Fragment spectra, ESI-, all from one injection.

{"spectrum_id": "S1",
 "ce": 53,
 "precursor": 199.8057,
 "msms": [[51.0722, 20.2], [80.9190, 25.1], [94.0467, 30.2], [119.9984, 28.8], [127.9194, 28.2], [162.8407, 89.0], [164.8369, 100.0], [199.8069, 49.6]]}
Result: Likely inorganic or metal-containing ion. Estimated probability 0.65. Eluted at 29.3 min.

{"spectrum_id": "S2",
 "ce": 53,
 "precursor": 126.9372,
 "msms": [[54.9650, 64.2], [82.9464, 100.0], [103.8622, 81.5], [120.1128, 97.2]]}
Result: Likely inorganic or metal-containing ion. Estimated probability 0.65. Eluted at 29.4 min.

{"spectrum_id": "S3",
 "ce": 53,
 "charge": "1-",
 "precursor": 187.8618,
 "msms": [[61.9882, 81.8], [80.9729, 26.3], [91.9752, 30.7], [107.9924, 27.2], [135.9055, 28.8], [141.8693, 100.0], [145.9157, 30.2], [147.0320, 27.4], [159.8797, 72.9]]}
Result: Likely inorganic or metal-containing ion. Estimated probability 0.80. Eluted at 29.4 min.

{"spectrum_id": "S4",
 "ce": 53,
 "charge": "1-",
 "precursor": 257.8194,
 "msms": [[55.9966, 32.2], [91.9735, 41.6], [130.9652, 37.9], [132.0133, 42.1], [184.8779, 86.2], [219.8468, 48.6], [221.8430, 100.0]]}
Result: Likely inorganic or metal-containing ion. This scan alone may not settle the call. Estimated probability 0.78. Eluted at 29.4 min.

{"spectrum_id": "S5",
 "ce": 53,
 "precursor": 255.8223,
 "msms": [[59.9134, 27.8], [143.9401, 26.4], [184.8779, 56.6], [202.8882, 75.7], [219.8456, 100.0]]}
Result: Likely inorganic or metal-containing ion. Estimated probability 0.65. Eluted at 29.4 min.

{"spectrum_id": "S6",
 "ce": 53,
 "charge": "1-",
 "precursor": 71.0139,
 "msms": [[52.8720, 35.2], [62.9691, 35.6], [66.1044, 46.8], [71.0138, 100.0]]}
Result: Best ion formula, uncertain: C3H3O2-. Another ion of the same compound would help confirm this. Some main peaks are unassigned, so the spectrum may be mixed. Eluted at 29.4 min.

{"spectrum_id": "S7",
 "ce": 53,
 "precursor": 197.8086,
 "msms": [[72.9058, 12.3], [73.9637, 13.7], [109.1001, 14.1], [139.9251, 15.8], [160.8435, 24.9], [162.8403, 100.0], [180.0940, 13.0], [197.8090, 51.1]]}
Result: Likely inorganic or metal-containing ion. Estimated probability 0.65. Eluted at 29.5 min.

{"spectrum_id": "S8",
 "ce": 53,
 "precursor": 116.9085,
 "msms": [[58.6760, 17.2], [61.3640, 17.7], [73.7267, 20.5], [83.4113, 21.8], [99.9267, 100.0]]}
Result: Likely inorganic or metal-containing ion. This scan alone may not settle the call. Estimated probability 0.78. The spectrum may be mixed. Eluted at 29.5 min.

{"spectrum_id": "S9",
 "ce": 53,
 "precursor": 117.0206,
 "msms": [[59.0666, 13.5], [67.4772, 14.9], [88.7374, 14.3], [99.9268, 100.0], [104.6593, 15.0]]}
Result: Likely inorganic or metal-containing ion. This scan alone may not settle the call. Estimated probability 0.78. The spectrum may be mixed. Eluted at 29.7 min.

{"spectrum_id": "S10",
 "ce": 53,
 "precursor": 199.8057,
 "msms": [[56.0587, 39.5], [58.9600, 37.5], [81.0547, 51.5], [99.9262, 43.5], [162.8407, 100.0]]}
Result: Likely inorganic or metal-containing ion. Estimated probability 0.65. Eluted at 29.7 min.

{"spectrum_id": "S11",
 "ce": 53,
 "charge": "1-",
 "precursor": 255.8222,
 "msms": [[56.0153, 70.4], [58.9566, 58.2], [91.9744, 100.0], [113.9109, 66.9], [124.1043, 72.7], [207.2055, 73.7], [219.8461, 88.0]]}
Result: Likely inorganic or metal-containing ion. This scan alone may not settle the call. Estimated probability 0.78. Eluted at 29.8 min.

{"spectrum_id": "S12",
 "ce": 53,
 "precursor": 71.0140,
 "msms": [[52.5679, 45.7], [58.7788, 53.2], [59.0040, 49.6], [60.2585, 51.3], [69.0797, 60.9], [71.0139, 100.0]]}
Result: Best ion formula, uncertain: C3H3O2-. Another ion of the same compound would help confirm this. Some main peaks are unassigned, so the spectrum may be mixed. Eluted at 29.8 min.

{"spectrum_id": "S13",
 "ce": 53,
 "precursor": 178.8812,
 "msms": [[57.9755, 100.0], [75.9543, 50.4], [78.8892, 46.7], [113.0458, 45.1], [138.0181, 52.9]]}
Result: Likely inorganic or metal-containing ion. Estimated probability 0.65. Eluted at 29.8 min.

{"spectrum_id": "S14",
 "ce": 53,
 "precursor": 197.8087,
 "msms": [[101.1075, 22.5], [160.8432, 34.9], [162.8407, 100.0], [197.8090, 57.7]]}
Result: Likely inorganic or metal-containing ion. This scan alone may not settle the call. Estimated probability 0.78. Eluted at 29.9 min.

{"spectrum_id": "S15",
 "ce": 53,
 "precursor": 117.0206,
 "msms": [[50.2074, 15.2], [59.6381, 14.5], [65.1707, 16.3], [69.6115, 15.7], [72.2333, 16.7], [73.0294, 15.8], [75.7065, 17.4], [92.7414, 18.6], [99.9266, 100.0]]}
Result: Likely inorganic or metal-containing ion. This scan alone may not settle the call. Estimated probability 0.78. The spectrum may be mixed. Eluted at 30.1 min.

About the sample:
Sample origin: Rattus norvegicus
Acquired on: Thermo Q Exactive Orbitrap
Preparation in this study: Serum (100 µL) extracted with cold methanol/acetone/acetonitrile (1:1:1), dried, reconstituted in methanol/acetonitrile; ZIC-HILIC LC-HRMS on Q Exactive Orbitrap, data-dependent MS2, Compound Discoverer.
Time: 3 weeks treatment
Material: serum
Health: control (group housed)
Treatment: vehicle (saline)
Sample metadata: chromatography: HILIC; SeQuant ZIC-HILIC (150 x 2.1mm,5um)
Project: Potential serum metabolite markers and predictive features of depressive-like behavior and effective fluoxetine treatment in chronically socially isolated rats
